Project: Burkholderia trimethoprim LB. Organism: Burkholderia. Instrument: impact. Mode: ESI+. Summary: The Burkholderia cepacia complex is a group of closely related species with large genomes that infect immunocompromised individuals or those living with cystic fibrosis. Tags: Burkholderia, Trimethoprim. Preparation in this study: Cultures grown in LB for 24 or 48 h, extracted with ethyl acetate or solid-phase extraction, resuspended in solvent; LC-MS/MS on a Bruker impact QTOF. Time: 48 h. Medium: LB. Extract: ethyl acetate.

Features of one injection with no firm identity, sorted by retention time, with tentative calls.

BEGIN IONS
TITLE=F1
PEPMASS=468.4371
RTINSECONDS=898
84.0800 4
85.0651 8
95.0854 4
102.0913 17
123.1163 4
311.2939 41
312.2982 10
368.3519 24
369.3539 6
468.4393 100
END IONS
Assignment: [M+H]+ of C29H57NO3; a weak lead is CCCCCCCCCCCCCCCCCC(=O)OCCN1C(C)(C)CC(O)CC1(C)C or something close to it. Class: Fatty Acyls. Confidence 0.60.
Fragment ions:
  84.0800 = C5H10N+
  85.0651 = C5H9O+
  95.0854 = C7H11+
  102.0913 = C5H12NO+
  123.1163 = C9H15+
  311.2939 = C20H39O2+
  368.3519 = C23H46NO2+
  468.4393 = precursor
Ranked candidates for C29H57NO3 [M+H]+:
  CCCCCCCCCCCCCCCCCC(=O)OCCN1C(C)(C)CC(O)CC1(C)C: 60%
  something else: 40%

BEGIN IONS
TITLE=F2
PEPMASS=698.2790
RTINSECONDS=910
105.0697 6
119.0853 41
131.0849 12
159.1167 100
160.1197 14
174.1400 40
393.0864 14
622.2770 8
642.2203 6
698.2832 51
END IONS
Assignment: Low-mass fragments fit 159.1167 C12H15+, 119.0853 C9H11+, 105.0697 C8H9+.

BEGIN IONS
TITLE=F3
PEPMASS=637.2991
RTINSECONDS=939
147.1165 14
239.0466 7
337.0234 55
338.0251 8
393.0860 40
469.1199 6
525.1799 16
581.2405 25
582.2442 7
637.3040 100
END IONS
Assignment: Ion formula probably C33H51O8P2+. Confidence 0.58.
Fragment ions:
  147.1165 = C11H15+
  239.0466 = C11H12O4P+
  393.0860 = C15H23O8P2+
  469.1199 = C21H27O8P2+
  525.1799 = C25H35O8P2+
  581.2405 = C29H43O8P2+
  637.3040 = precursor

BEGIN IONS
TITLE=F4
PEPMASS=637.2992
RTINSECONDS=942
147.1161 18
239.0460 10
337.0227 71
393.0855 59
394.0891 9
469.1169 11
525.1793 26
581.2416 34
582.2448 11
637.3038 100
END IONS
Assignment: Ion formula probably C33H51O8P2+. Confidence 0.58.
Fragment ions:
  147.1161 = C11H15+
  393.0855 = C15H23O8P2+
  469.1169 = C21H27O8P2+
  525.1793 = C25H35O8P2+
  581.2416 = C29H43O8P2+
  637.3038 = precursor

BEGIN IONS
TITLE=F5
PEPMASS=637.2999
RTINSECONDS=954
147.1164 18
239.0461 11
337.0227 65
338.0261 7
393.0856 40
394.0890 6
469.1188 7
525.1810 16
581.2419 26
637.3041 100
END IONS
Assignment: Ion formula probably C33H51O8P2+. Confidence 0.58.
Fragment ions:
  147.1164 = C11H15+
  393.0856 = C15H23O8P2+
  469.1188 = C21H27O8P2+
  525.1810 = C25H35O8P2+
  581.2419 = C29H43O8P2+
  637.3041 = precursor
Ranked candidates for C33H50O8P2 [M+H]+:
  CC(C)(C)c1ccc(OP2(=O)OCC3(CO2)COP(=O)(Oc2ccc(C(C)(C)C)cc2C(C)(C)C)OC3)c(C(C)(C)C)c1: 47%
  something else: 53%

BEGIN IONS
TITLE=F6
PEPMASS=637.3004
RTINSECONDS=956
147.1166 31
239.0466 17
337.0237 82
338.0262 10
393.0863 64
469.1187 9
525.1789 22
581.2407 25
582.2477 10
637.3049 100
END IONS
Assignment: Ion C33H51O8P2+, likely [M+H]+ of C33H50O8P2; structure open. Confidence 0.80.
Fragment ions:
  147.1166 = C11H15+
  239.0466 = C11H12O4P+
  393.0863 = C15H23O8P2+
  469.1187 = C21H27O8P2+
  525.1789 = C25H35O8P2+
  581.2407 = C29H43O8P2+
  637.3049 = precursor
Ranked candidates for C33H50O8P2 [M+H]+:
  CC(C)(C)c1ccc(OP2(=O)OCC3(CO2)COP(=O)(Oc2ccc(C(C)(C)C)cc2C(C)(C)C)OC3)c(C(C)(C)C)c1: 48%
  something else: 52%

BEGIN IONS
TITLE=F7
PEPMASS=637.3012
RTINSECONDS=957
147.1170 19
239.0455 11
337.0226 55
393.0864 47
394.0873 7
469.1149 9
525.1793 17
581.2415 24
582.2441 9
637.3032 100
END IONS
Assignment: Tentatively CC(C)(C)c1ccc(OP2(=O)OCC3(CO2)COP(=O)(Oc2ccc(C(C)(C)C)cc2C(C)(C)C)OC3)c(C(C)(C)C)c1 (C33H50O8P2, [M+H]+). Confidence 0.63.
Fragment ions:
  147.1170 = C11H15+
  393.0864 = C15H23O8P2+
  469.1149 = C21H27O8P2+
  525.1793 = C25H35O8P2+
  581.2415 = C29H43O8P2+
  637.3032 = precursor
Ranked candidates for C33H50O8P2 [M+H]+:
  CC(C)(C)c1ccc(OP2(=O)OCC3(CO2)COP(=O)(Oc2ccc(C(C)(C)C)cc2C(C)(C)C)OC3)c(C(C)(C)C)c1: 63%
  something else: 37%

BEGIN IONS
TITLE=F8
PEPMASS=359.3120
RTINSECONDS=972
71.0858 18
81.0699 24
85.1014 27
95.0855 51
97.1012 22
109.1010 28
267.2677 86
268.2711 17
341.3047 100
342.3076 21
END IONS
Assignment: Likely the lipid MG 18:0 (C21H42O4, [M+H]+). Confidence 0.78.
Fragment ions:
  71.0858 = C5H11+
  81.0699 = C6H9+
  85.1014 = C6H13+
  95.0855 = C7H11+
  97.1012 = C7H13+
  109.1010 = C8H13+
  267.2677 = C18H35O+
  341.3047 = C21H41O3+

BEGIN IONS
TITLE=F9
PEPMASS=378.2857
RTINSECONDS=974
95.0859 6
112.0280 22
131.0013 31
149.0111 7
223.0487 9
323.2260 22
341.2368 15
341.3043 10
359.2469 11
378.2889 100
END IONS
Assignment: Low-mass fragments fit 95.0859 C7H11+.

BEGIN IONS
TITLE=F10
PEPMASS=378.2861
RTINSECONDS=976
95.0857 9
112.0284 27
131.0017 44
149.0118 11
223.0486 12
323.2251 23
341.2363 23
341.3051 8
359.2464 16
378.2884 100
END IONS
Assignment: Low-mass fragments fit 95.0857 C7H11+.

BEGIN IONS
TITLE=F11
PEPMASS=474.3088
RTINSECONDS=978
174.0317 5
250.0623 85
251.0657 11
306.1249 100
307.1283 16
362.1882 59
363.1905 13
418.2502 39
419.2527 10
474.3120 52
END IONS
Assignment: Ion formula probably C28H45NO3P+. Confidence 0.72.
Fragment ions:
  174.0317 = C6H9NO3P+
  250.0623 = C12H13NO3P+
  306.1249 = C16H21NO3P+
  362.1882 = C20H29NO3P+
  418.2502 = C24H37NO3P+
  474.3120 = precursor
Ranked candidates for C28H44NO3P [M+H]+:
  CC(C)(C)c1ccc(OP(N)(=O)Oc2ccc(C(C)(C)C)cc2C(C)(C)C)c(C(C)(C)C)c1 (in silico): 18%
  something else: 82%

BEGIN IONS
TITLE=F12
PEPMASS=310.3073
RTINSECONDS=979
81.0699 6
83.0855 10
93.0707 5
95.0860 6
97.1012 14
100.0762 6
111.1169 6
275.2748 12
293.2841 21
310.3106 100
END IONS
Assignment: Likely the lipid FA 20:1 amide (C20H39NO, [M+H]+). Confidence 0.88.
Fragment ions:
  81.0699 = C6H9+
  83.0855 = C6H11+
  93.0707 = C7H9+
  95.0860 = C7H11+
  97.1012 = C7H13+
  100.0762 = C5H10NO+
  111.1169 = C8H15+
  275.2748 = C20H35+
  293.2841 = C20H37O+
  310.3106 = precursor

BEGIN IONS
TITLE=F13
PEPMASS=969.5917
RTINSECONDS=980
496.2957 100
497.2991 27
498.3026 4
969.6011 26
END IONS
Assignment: Ion formula probably C56H88N2NaO6P2+. This ion alone may not settle the call. Confidence 0.66.

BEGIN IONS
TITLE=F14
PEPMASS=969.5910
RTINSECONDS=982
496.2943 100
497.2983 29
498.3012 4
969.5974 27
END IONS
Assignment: Ion formula probably C56H88N2NaO6P2+. This ion alone may not settle the call. Confidence 0.55.

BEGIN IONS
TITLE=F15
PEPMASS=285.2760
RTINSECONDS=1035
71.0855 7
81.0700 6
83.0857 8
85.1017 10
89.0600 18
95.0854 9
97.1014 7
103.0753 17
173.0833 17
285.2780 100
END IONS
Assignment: [M+H]+ of C18H36O2; a weak lead is stearic acid, CCCCCCCCCCCCCCCCCC(=O)O or something close to it. Confidence 0.53.
Fragment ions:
  71.0855 = C5H11+
  81.0700 = C6H9+
  83.0857 = C6H11+
  85.1017 = C6H13+
  95.0854 = C7H11+
  97.1014 = C7H13+
  103.0753 = C5H11O2+
  285.2780 = precursor
Ranked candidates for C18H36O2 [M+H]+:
  stearic acid, CCCCCCCCCCCCCCCCCC(=O)O: 53%
  7,15-dimethylhexadecanoic acid, CC(C)CCCCCCCC(C)CCCCCC(=O)O: 3%
  10,15-dimethylhexadecanoic acid, CC(C)CCCCC(C)CCCCCCCCC(=O)O: 3%
  something else: 41%

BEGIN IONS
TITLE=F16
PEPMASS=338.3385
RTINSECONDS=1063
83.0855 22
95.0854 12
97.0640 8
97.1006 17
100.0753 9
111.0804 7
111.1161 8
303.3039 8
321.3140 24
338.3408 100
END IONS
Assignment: Ion C22H44NO+, likely [M+H]+ of C22H43NO; structure open. Confidence 0.94.
Fragment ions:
  83.0855 = C6H11+
  95.0854 = C7H11+
  97.0640 = C6H9O+
  97.1006 = C7H13+
  100.0753 = C5H10NO+
  111.0804 = C7H11O+
  111.1161 = C8H15+
  303.3039 = C22H39+
  321.3140 = C22H41O+
  338.3408 = precursor

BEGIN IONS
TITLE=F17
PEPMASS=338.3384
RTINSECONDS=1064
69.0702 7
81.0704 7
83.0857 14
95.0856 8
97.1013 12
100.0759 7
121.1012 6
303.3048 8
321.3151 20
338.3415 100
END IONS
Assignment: Ion C22H44NO+, likely [M+H]+ of C22H43NO; structure open. Confidence 0.96.
Fragment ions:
  69.0702 = C5H9+
  81.0704 = C6H9+
  83.0857 = C6H11+
  95.0856 = C7H11+
  97.1013 = C7H13+
  100.0759 = C5H10NO+
  121.1012 = C9H13+
  303.3048 = C22H39+
  321.3151 = C22H41O+
  338.3415 = precursor

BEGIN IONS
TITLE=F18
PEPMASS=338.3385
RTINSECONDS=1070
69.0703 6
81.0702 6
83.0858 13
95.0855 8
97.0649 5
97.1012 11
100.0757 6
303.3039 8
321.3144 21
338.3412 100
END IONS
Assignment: Ion C22H44NO+, likely [M+H]+ of C22H43NO; structure open. Confidence 0.96.
Fragment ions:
  69.0703 = C5H9+
  81.0702 = C6H9+
  83.0858 = C6H11+
  95.0855 = C7H11+
  97.0649 = C6H9O+
  97.1012 = C7H13+
  100.0757 = C5H10NO+
  303.3039 = C22H39+
  321.3144 = C22H41O+
  338.3412 = precursor

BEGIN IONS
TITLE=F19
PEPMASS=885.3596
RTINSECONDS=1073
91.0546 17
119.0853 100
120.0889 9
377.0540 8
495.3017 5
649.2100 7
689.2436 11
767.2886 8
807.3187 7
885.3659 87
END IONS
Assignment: Ion formula probably C53H59O8P2+. A better scan would help confirm this. Confidence 0.69.
Fragment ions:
  91.0546 = C7H7+
  119.0853 = C9H11+
  807.3187 = C47H53O8P2+
  885.3659 = precursor
Ranked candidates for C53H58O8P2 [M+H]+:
  CC(C)(c1ccccc1)c1ccc(OP2(=O)OCC3(CO2)COP(=O)(Oc2ccc(C(C)(C)c4ccccc4)cc2C(C)(C)c2ccccc2)OC3)c(C(C)(C)c2ccccc2)c1: 36%
  something else: 64%

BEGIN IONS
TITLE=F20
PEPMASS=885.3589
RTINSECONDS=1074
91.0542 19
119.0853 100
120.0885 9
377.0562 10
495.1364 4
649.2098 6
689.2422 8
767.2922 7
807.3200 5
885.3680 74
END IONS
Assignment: Ion formula probably C53H59O8P2+. A better scan would help confirm this. Confidence 0.69.
Fragment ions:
  91.0542 = C7H7+
  119.0853 = C9H11+
  807.3200 = C47H53O8P2+
  885.3680 = precursor
Ranked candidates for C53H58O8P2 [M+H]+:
  CC(C)(c1ccccc1)c1ccc(OP2(=O)OCC3(CO2)COP(=O)(Oc2ccc(C(C)(C)c4ccccc4)cc2C(C)(C)c2ccccc2)OC3)c(C(C)(C)c2ccccc2)c1: 36%
  something else: 64%

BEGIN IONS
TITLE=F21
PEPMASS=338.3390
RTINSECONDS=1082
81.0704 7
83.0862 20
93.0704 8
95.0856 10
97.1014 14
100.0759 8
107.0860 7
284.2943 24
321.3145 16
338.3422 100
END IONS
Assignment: Ion C22H44NO+, likely [M+H]+ of C22H43NO; structure open. Confidence 0.72.
Fragment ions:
  81.0704 = C6H9+
  83.0862 = C6H11+
  93.0704 = C7H9+
  95.0856 = C7H11+
  97.1014 = C7H13+
  100.0759 = C5H10NO+
  107.0860 = C8H11+
  284.2943 = C18H38NO+
  321.3145 = C22H41O+
  338.3422 = precursor

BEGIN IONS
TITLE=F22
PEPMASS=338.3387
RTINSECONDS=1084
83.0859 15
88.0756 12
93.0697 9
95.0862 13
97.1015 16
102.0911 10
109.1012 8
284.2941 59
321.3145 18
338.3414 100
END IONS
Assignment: Ion C22H44NO+, likely [M+H]+ of C22H43NO; structure open. Confidence 0.73.
Fragment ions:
  83.0859 = C6H11+
  88.0756 = C4H10NO+
  93.0697 = C7H9+
  95.0862 = C7H11+
  97.1015 = C7H13+
  102.0911 = C5H12NO+
  109.1012 = C8H13+
  284.2941 = C18H38NO+
  321.3145 = C22H41O+
  338.3414 = precursor

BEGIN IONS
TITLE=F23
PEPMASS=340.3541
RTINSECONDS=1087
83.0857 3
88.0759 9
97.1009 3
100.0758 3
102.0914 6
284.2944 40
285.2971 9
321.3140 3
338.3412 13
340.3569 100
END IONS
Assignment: Ion C22H46NO+, likely [M+H]+ of C22H45NO; structure open. Confidence 0.97.
Fragment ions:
  83.0857 = C6H11+
  88.0759 = C4H10NO+
  97.1009 = C7H13+
  100.0758 = C5H10NO+
  102.0914 = C5H12NO+
  284.2944 = C18H38NO+
  340.3569 = precursor
Ranked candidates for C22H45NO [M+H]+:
  N-butyloctadecanamide, CCCCCCCCCCCCCCCCCC(=O)NCCCC: 23%
  something else: 77%

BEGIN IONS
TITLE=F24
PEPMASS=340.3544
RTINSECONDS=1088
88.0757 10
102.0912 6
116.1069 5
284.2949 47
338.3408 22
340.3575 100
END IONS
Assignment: Ion C22H46NO+, likely [M+H]+ of C22H45NO; structure open. Confidence 0.70.
Fragment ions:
  88.0757 = C4H10NO+
  102.0912 = C5H12NO+
  116.1069 = C6H14NO+
  284.2949 = C18H38NO+
  340.3575 = precursor
Ranked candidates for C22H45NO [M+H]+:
  N-butyloctadecanamide, CCCCCCCCCCCCCCCCCC(=O)NCCCC: 10%
  something else: 90%

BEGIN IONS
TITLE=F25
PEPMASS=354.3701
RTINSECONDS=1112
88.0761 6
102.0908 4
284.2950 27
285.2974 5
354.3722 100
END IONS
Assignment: Ion C23H48NO+, likely [M+H]+ of C23H47NO; structure open. Confidence 0.99.
Fragment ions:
  88.0761 = C4H10NO+
  102.0908 = C5H12NO+
  284.2950 = C18H38NO+
  354.3722 = precursor
Ranked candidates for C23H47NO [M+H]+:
  amylamine-C18:0, CCCCCCCCCCCCCCCCCC(=O)NCCCCC: 23%
  N-(3-methylbutyl)octadecanamide, CCCCCCCCCCCCCCCCCC(=O)NCCC(C)C: 13%
  CCCCCCCCCCCCCCCCCC(=O)NCC(C)CC (in silico): 9%
  something else: 55%

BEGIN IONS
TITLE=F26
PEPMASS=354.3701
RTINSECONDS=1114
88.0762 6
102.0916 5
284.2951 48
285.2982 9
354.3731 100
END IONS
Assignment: Ion C23H48NO+, likely [M+H]+ of C23H47NO; structure open. Confidence 0.99.
Fragment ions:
  88.0762 = C4H10NO+
  102.0916 = C5H12NO+
  284.2951 = C18H38NO+
  354.3731 = precursor
Ranked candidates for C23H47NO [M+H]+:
  amylamine-C18:0, CCCCCCCCCCCCCCCCCC(=O)NCCCCC: 23%
  N-(3-methylbutyl)octadecanamide, CCCCCCCCCCCCCCCCCC(=O)NCCC(C)C: 13%
  CCCCCCCCCCCCCCCCCC(=O)NCC(C)CC (in silico): 9%
  something else: 55%

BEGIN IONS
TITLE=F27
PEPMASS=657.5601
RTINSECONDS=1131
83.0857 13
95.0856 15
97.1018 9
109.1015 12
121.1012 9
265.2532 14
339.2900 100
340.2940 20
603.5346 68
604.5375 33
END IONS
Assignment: Ion formula probably C39H77O7+.
Fragment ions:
  83.0857 = C6H11+
  95.0856 = C7H11+
  97.1018 = C7H13+
  109.1015 = C8H13+
  121.1012 = C9H13+
  265.2532 = C18H33O+
  339.2900 = C21H39O3+
  603.5346 = C39H71O4+

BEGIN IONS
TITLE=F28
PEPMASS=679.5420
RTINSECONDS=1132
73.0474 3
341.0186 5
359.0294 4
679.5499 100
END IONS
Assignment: Ion formula probably C39H76NaO7+. This ion alone may not settle the call.

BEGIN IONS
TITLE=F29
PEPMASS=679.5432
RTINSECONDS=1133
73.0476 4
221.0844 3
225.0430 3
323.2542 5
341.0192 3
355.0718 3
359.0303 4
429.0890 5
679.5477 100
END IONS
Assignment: Likely siloxane background ion. Confidence 0.95.

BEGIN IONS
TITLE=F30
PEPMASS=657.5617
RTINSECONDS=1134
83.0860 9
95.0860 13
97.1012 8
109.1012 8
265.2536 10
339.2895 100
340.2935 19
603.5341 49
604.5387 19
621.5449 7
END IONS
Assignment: Ion formula probably C39H77O7+.
Fragment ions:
  83.0860 = C6H11+
  95.0860 = C7H11+
  97.1012 = C7H13+
  109.1012 = C8H13+
  265.2536 = C18H33O+
  339.2895 = C21H39O3+
  603.5341 = C39H71O4+
  621.5449 = C39H73O5+

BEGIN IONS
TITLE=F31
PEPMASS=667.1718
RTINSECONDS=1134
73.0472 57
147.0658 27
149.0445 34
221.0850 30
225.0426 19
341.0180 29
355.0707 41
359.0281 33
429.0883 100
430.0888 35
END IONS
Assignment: Likely siloxane background ion. Confidence 0.95.

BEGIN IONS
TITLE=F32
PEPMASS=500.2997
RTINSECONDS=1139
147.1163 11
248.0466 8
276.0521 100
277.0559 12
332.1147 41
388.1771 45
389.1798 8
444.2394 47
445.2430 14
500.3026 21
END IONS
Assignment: Mass differences fit C4H8 to 444.2394. Formula candidates: C29H42NO6+ (score 0.35, explains 96%).

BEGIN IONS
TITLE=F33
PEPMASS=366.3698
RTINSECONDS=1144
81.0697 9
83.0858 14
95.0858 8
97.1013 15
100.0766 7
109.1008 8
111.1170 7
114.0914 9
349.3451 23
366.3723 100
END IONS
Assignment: Ion C24H48NO+, likely [M+H]+ of C24H47NO; structure open. Class: Fatty Acyls. Confidence 0.90.
Fragment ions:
  81.0697 = C6H9+
  83.0858 = C6H11+
  95.0858 = C7H11+
  97.1013 = C7H13+
  100.0766 = C5H10NO+
  109.1008 = C8H13+
  111.1170 = C8H15+
  114.0914 = C6H12NO+
  349.3451 = C24H45O+
  366.3723 = precursor

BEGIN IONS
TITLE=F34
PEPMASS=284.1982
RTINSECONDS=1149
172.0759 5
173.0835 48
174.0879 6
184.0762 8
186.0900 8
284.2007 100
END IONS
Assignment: Tentatively 3-methyl-2-[(E)-non-2-enyl]-1H-quinolin-4-one, CCCCCCC=CCc1[nH]c2ccccc2c(=O)c1C (C19H25NO, [M+H]+). Confidence 0.60.
Fragment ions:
  172.0759 = C11H10NO+
  184.0762 = C12H10NO+
  186.0900 = C12H12NO+
  284.2007 = precursor
Ranked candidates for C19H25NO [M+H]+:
  3-methyl-2-[(E)-non-2-enyl]-1H-quinolin-4-one, CCCCCCC=CCc1[nH]c2ccccc2c(=O)c1C: 60%
  2-methyl-3-[(Z)-non-2-enyl]-1H-quinolin-4-one, CCCCCCC=CCc1c(C)[nH]c2ccccc2c1=O: 6%
  something else: 34%
